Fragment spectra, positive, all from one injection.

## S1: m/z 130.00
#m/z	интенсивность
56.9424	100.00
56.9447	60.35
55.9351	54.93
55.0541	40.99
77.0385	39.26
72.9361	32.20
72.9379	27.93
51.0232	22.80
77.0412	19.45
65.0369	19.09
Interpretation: Reads as inorganic or metal-containing ion. A better scan would help confirm this. Estimated probability 0.78. Eluted at 838 s.

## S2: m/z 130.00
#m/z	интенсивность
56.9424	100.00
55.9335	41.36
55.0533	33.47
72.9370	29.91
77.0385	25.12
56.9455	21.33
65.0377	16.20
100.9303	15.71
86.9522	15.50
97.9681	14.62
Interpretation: Reads as inorganic or metal-containing ion. A better scan would help confirm this. Estimated probability 0.78. Eluted at 839 s.

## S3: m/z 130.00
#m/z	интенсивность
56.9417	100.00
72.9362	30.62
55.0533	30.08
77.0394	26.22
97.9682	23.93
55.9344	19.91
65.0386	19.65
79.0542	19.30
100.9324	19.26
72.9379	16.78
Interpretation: Reads as inorganic or metal-containing ion. A better scan would help confirm this. Estimated probability 0.78. Eluted at 840 s.

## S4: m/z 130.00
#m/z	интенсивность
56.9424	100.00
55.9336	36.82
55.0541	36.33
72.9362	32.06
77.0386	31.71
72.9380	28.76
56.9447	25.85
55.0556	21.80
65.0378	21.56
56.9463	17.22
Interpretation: Reads as inorganic or metal-containing ion. A better scan would help confirm this. Estimated probability 0.78. Eluted at 840 s.

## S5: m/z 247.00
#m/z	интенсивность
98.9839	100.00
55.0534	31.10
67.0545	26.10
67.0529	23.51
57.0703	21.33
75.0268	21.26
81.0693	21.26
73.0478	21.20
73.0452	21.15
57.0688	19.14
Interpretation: Low-mass fragments fit 67.0545 C5H7+. Eluted at 840 s.

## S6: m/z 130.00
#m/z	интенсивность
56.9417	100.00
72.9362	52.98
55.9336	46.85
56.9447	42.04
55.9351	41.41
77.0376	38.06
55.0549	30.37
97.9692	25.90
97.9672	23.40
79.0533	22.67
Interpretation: No confident match or formula. Eluted at 841 s.

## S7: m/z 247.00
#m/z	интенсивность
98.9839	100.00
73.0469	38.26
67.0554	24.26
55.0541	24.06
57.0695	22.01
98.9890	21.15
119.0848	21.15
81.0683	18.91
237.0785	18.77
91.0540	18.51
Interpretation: Low-mass fragments fit 91.0540 C7H7+, 55.0541 C4H7+. Often a marker: 91.0540 (benzyl or tropylium); isomers are possible. Eluted at 841 s.

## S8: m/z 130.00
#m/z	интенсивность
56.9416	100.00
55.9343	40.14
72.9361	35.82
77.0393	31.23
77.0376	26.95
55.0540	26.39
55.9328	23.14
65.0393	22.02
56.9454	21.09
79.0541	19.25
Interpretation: No confident match or formula. Eluted at 841 s.

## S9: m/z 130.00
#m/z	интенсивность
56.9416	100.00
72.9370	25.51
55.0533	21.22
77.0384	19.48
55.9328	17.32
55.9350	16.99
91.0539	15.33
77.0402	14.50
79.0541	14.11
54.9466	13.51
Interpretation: Not annotated. Eluted at 842 s.

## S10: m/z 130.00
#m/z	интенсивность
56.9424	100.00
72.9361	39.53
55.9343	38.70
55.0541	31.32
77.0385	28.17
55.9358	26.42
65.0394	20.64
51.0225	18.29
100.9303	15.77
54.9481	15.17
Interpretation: No annotation. Eluted at 843 s.

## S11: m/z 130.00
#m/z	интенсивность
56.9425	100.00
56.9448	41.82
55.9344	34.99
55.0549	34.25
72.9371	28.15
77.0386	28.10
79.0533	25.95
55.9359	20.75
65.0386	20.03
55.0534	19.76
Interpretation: Unassigned. Eluted at 843 s.

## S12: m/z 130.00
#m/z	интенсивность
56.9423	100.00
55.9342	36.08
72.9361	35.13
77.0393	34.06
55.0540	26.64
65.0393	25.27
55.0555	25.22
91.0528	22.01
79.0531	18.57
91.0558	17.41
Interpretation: Unknown. Eluted at 844 s.

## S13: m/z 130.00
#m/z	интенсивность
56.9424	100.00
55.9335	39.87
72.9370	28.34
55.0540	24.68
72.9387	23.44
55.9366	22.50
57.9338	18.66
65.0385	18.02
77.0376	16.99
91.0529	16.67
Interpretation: Unknown. Eluted at 844 s.

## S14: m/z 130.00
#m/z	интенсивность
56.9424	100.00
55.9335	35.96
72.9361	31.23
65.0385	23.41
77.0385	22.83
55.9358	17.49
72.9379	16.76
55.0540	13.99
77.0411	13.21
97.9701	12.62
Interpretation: Not annotated. Eluted at 845 s.

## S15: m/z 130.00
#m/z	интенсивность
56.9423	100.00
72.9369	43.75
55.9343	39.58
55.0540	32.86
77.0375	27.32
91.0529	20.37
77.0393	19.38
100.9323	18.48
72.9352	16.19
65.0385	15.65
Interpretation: Not annotated. Eluted at 845 s.

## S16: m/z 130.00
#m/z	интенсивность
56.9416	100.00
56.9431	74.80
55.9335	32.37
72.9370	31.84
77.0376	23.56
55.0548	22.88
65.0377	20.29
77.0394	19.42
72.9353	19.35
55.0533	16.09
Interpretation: Unassigned. Eluted at 846 s.

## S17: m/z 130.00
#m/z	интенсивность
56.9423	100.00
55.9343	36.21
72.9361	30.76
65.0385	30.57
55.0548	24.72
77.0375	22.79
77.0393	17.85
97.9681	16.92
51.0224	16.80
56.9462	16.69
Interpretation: No confident match or formula. Eluted at 847 s.

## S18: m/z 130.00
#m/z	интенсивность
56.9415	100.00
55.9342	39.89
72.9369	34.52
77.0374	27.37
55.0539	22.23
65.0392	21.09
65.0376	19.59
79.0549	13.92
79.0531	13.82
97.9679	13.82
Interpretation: No annotation. Eluted at 847 s.

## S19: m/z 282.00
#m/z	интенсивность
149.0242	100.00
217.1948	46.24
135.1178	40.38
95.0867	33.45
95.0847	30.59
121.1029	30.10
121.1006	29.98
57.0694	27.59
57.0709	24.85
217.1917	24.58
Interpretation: No confident match or formula. Eluted at 847 s.

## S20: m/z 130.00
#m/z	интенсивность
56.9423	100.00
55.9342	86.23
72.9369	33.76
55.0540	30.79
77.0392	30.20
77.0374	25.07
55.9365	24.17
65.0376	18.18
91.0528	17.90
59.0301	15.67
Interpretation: No annotation. Eluted at 848 s.

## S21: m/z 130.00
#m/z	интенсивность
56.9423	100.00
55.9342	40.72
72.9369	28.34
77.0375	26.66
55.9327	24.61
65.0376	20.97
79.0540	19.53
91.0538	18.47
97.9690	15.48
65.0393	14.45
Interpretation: Unknown. Eluted at 848 s.

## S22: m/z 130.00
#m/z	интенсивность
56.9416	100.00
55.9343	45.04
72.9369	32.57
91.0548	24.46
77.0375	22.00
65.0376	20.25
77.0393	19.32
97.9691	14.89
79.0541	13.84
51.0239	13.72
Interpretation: Unassigned. Eluted at 849 s.

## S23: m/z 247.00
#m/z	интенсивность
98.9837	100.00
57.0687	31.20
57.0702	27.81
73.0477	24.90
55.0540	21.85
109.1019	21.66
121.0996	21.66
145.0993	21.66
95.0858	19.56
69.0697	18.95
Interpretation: Low-mass fragments fit 55.0540 C4H7+. Eluted at 849 s.

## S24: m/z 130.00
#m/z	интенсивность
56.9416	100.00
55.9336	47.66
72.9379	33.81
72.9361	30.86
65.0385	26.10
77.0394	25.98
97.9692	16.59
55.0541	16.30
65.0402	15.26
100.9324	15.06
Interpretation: Not annotated. Eluted at 850 s.

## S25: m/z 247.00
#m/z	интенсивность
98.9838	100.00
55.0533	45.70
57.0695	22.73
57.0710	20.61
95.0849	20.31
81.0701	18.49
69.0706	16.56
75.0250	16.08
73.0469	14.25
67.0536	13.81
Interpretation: Not annotated. Eluted at 850 s.

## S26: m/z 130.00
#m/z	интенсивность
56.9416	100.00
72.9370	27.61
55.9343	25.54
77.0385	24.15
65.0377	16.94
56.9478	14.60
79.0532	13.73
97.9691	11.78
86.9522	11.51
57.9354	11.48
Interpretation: Unassigned. Eluted at 850 s.

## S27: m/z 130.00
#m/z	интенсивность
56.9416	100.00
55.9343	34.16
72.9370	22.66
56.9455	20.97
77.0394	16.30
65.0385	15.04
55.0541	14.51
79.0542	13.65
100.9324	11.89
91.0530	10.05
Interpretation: No confident match or formula. Eluted at 851 s.

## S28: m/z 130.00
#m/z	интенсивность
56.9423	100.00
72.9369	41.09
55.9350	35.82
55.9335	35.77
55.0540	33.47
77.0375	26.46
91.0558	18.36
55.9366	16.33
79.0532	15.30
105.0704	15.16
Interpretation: Unassigned. Eluted at 851 s.

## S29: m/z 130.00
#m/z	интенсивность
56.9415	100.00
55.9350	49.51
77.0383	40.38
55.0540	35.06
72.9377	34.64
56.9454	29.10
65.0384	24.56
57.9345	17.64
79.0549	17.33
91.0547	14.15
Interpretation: No confident match or formula. Eluted at 852 s.

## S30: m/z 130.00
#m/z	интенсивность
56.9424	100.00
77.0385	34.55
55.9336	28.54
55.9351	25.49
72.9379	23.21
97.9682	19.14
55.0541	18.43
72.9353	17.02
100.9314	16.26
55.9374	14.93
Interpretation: Not annotated. Eluted at 853 s.

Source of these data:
Sample metadata: method: in-house method, reversed-phase LC-HRMS; run type: blank
